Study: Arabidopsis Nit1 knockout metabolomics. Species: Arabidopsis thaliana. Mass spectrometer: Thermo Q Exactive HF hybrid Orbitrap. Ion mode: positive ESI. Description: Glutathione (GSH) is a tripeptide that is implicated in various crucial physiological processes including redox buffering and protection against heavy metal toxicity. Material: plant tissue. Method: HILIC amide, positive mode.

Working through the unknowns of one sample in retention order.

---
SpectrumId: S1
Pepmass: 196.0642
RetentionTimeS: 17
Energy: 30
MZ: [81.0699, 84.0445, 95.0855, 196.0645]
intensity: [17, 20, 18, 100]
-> Likely MES, O=S(=O)(O)CCN1CCOCC1 (C6H13NO4S, [M+H]+). This scan alone may not settle the call. Estimated probability 0.88. The spectrum may be mixed.
Ranked candidates for C6H13NO4S [M+H]+: MES, O=S(=O)(O)CCN1CCOCC1, p=0.88; something else, p=0.12
Peaks: m/z 196.0645 C6H14NO4S+ (precursor); m/z 84.0445 C4H6NO+; m/z 81.0699 C6H9+

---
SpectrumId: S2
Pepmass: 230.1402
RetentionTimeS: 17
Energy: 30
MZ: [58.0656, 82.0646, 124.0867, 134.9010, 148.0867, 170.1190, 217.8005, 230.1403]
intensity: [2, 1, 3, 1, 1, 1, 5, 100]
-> Composition C12H16N5+; not identified further. This scan alone may not settle the call.

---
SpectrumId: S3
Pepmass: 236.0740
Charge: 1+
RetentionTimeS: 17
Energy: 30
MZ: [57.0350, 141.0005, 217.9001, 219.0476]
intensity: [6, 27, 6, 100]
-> Best ion formula, uncertain: C12H14NO2S+. Estimated probability 0.54.
Peaks: m/z 219.0476 C12H11O2S+ loss of NH3; m/z 141.0005 C6H5O2S+ loss of C6H9N
